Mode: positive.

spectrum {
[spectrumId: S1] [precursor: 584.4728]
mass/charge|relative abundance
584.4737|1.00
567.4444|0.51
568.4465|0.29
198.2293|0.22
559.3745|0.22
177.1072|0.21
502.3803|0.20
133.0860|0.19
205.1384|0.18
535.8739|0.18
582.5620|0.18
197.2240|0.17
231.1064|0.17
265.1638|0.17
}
Ion formula probably C30H66NO9+. This scan alone may not settle the call. Some main peaks are unassigned, so the spectrum may be mixed. tR 439 s.

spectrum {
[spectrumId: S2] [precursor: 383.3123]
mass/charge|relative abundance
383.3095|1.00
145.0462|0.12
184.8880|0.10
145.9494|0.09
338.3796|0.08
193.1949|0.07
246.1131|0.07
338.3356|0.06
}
Ion formula probably C21H44NaO4+. This ion alone may not settle the call. tR 462 s.

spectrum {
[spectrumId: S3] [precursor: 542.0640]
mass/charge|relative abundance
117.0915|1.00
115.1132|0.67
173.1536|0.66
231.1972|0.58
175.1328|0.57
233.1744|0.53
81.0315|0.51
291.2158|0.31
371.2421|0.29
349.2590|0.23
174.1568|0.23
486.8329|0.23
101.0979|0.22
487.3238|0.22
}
Low-mass fragments fit 101.0979 C6H13O+. No confident formula. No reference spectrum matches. tR 485 s.

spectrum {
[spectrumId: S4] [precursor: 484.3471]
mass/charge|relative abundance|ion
117.0905|1.00|C6H13O2+
115.1121|0.45|C7H15O+
173.1563|0.39|
231.1945|0.35|C13H27O3+
185.1457|0.33|
284.8237|0.29|
367.2484|0.28|C21H35O5+
314.2070|0.27|
174.1498|0.25|C9H20NO2+
101.1000|0.24|
387.2651|0.24|
233.1608|0.23|
118.1018|0.22|
81.0336|0.21|C5H5O+
}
Ion formula probably C23H50NO9+. This scan alone may not settle the call. Confidence 0.77. tR 477 s.

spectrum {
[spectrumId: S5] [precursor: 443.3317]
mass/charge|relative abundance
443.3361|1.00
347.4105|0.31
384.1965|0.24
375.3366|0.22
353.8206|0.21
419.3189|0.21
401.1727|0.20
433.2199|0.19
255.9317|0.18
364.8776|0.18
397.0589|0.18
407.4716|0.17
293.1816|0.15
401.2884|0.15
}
The ion is C23H48NaO6+. This ion alone may not settle the call. Some main peaks are unassigned, so the spectrum may be mixed. tR 410 s.

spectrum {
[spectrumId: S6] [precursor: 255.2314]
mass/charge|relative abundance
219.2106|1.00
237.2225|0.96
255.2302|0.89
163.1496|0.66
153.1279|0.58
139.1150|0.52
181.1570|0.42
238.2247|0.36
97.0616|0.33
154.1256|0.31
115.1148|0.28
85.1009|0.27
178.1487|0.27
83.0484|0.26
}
The ion is C16H31O2+. Some main peaks are unassigned, so the spectrum may be mixed. tR 431 s.

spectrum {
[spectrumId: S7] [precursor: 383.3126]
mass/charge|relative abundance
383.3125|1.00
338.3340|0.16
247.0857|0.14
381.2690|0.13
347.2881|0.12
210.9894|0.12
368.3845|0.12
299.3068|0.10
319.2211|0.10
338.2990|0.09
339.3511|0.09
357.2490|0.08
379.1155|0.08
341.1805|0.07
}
Ion formula probably C21H44NaO4+. This ion alone may not settle the call. tR 463 s.

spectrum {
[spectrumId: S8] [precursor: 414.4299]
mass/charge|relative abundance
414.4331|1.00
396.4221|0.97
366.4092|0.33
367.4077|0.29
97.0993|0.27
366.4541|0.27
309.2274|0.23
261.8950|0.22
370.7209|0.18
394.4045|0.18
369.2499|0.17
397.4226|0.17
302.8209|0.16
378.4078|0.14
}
Ion formula probably C26H56NO2+. tR 489 s.

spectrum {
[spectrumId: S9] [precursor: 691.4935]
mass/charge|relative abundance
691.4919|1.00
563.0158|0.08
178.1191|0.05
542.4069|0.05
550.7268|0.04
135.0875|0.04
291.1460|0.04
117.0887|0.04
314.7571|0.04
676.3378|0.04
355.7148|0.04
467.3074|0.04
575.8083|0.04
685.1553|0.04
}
Ion formula probably C35H72NaO11+. This ion alone may not settle the call. tR 456 s.

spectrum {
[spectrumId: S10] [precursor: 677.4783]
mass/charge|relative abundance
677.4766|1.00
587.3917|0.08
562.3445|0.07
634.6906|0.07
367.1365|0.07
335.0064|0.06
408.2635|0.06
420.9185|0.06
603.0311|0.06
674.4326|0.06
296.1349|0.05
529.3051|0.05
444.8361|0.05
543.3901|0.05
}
The ion is C34H70NaO11+. This ion alone may not settle the call. tR 410 s.

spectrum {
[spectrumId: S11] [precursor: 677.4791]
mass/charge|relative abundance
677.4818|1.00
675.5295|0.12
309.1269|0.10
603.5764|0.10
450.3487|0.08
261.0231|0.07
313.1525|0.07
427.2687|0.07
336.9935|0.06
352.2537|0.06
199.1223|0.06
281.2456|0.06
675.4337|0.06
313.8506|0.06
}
Ion formula probably C34H70NaO11+. This ion alone may not settle the call. tR 413 s.

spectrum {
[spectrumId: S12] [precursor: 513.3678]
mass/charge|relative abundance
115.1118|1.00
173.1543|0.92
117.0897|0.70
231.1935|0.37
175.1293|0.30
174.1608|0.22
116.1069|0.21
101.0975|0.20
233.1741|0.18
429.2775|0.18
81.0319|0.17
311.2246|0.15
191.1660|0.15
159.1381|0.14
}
Low-mass fragments fit 174.1608 C8H20N3O+. Tentative formulas, best first: C31H49N2O4+ 0.32. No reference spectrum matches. tR 491 s.

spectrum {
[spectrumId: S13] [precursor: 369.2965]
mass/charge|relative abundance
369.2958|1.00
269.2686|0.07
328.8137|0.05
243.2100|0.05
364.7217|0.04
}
Ion formula probably C20H42NaO4+. This ion alone may not settle the call. tR 445 s.

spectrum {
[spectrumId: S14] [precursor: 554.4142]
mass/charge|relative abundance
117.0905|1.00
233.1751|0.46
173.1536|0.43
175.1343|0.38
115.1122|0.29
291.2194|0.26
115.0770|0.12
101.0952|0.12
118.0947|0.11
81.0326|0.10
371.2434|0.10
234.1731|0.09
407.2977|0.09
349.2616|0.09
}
Low-mass fragments fit 115.0770 C6H11O2+. Tentative formulas, best first: C30H56N3O6+ 0.14. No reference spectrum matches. tR 515 s.

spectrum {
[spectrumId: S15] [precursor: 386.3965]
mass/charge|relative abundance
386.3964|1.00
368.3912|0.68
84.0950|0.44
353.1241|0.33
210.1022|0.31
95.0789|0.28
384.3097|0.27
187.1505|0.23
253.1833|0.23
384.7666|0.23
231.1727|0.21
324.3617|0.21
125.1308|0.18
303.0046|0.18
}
Ion formula probably C24H52NO2+. This scan alone may not settle the call. tR 446 s.

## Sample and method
Organism or sample type: Homo sapiens
Instrument: maXis
Run details: material: skin swab, chest; method: reverse phase C18, positive ESI, Maxis Impact II; time: Week 6; clinical group: healthy
Dataset: Lululemon clothes study
Accession: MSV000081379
